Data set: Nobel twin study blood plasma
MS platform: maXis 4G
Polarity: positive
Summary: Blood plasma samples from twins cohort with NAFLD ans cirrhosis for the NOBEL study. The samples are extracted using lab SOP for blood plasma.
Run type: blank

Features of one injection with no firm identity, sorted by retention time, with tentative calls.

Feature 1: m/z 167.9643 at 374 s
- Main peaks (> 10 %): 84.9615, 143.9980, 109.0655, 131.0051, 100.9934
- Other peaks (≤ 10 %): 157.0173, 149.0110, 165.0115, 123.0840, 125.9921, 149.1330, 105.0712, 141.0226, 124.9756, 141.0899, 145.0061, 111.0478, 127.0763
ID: Formula: undetermined. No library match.

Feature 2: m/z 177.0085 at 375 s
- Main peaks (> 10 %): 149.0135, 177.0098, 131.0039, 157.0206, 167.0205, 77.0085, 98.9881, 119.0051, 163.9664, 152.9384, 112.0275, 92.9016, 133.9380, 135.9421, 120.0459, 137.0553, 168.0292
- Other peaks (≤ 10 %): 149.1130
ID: Losses from the precursor: CO to 149.0135, CH2O2 to 131.0039. Formula: undetermined. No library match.

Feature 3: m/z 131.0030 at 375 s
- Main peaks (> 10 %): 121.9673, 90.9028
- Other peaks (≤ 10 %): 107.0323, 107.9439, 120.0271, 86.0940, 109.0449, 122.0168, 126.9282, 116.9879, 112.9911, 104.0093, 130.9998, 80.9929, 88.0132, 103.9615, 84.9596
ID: Likely inorganic or metal-containing ion.

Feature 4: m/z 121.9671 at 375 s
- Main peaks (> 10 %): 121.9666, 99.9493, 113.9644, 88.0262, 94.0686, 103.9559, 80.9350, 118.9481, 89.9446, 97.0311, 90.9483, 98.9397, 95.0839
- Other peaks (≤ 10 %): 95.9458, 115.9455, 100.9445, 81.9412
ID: Likely inorganic or metal-containing ion.

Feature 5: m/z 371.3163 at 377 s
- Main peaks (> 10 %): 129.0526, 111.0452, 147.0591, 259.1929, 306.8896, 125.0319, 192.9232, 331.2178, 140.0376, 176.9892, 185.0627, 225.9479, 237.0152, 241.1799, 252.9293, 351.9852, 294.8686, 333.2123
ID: Composition C22H43O4+; not identified further. A better scan would help confirm this. Much of the strong signal is not assigned to this ion.

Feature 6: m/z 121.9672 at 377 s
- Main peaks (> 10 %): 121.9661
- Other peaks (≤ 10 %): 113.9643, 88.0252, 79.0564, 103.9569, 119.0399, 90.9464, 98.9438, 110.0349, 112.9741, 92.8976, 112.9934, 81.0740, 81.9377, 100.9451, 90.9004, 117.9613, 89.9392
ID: Likely inorganic or metal-containing ion.

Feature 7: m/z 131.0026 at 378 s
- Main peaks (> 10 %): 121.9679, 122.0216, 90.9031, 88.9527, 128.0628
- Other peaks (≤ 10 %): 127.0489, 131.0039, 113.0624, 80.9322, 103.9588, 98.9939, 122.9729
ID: Likely inorganic or metal-containing ion.

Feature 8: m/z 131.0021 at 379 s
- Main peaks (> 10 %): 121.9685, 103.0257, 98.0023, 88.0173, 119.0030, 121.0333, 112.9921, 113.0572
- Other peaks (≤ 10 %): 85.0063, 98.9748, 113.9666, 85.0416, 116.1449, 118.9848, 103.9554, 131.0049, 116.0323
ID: Likely inorganic or metal-containing ion. A better scan would help confirm this.

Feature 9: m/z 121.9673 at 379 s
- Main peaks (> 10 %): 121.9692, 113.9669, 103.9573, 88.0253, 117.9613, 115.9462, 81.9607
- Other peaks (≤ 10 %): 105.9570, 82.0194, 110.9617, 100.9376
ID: Likely inorganic or metal-containing ion.

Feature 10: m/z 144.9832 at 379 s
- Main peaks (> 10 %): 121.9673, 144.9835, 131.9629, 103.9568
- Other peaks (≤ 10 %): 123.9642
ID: Likely chromium adduct ion: CrC2H7NO3+. A better scan would help confirm this.

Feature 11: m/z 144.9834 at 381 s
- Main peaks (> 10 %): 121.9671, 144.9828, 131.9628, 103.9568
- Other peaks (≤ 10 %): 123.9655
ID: Likely chromium adduct ion: CrC2H7NO3+. A better scan would help confirm this.

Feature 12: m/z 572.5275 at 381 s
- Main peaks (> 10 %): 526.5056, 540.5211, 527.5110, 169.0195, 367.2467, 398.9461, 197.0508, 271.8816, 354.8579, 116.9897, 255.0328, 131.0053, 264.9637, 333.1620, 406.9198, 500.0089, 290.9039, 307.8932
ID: Likely inorganic or metal-containing ion.

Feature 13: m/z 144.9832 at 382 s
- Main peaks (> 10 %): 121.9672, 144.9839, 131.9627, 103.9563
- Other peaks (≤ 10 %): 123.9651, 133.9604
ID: Likely chromium adduct ion: CrC2H7NO3+. A better scan would help confirm this.

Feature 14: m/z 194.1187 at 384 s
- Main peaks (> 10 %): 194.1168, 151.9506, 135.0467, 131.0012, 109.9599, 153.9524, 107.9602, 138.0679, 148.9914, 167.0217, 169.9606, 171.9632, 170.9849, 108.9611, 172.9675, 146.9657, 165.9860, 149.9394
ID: Best ion formula, uncertain: C11H16NO2+. A better scan would help confirm this. Much of the strong signal is not assigned to this ion.

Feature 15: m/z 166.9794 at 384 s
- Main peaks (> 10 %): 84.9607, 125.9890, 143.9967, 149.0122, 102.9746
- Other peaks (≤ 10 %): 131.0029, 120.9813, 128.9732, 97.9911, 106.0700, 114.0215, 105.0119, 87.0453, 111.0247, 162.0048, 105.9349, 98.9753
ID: Likely iron adduct ion: FeC6H7O2+.

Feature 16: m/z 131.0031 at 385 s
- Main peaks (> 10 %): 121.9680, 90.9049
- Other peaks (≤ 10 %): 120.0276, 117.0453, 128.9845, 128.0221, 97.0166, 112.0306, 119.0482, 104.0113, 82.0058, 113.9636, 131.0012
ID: Likely inorganic or metal-containing ion.

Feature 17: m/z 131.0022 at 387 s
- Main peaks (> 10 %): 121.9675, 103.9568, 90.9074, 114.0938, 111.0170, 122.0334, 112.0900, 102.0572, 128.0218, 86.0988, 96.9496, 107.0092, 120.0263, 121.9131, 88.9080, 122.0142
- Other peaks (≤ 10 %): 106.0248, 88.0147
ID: Likely inorganic or metal-containing ion. A better scan would help confirm this.

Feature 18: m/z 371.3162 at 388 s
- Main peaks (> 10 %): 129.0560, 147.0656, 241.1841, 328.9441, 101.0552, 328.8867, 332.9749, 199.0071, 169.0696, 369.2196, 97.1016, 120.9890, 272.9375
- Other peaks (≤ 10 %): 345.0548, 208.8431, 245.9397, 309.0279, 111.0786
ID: Best ion formula, uncertain: C22H43O4+.

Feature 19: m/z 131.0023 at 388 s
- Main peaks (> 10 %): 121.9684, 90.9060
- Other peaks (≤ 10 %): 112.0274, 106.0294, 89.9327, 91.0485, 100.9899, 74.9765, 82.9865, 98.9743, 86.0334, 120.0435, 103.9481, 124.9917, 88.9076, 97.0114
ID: Likely inorganic or metal-containing ion.

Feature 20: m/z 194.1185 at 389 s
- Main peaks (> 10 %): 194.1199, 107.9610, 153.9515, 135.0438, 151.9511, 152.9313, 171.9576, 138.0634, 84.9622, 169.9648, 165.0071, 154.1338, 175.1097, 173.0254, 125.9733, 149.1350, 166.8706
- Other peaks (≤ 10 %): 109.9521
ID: Losses from the precursor: C3H9N to 135.0438. Formula: undetermined. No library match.

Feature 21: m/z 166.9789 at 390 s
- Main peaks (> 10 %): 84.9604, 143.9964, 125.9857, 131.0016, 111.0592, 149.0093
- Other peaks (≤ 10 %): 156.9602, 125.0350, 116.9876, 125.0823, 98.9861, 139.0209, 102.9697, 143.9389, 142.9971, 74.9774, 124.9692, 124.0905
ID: Likely iron adduct ion: FeC6H7O2+.

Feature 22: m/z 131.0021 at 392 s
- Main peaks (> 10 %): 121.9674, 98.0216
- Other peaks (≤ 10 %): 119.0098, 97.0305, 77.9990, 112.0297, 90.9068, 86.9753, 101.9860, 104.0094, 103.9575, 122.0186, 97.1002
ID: Likely inorganic or metal-containing ion.

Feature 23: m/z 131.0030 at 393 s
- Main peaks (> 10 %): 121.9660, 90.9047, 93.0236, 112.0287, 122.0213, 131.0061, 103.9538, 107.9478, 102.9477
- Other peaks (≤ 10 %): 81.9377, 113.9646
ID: Likely inorganic or metal-containing ion.

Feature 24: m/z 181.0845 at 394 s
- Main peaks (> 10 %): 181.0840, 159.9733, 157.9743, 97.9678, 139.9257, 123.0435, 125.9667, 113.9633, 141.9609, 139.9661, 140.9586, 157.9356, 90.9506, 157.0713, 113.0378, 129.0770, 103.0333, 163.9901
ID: Best ion formula, uncertain: C8H14NaO3+. This spectrum alone may not be enough to confirm it. Much of the strong signal is not assigned to this ion.

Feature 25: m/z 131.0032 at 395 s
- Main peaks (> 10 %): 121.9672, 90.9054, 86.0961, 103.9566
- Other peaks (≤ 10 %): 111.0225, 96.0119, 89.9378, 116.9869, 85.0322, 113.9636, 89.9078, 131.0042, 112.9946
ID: Likely inorganic or metal-containing ion.
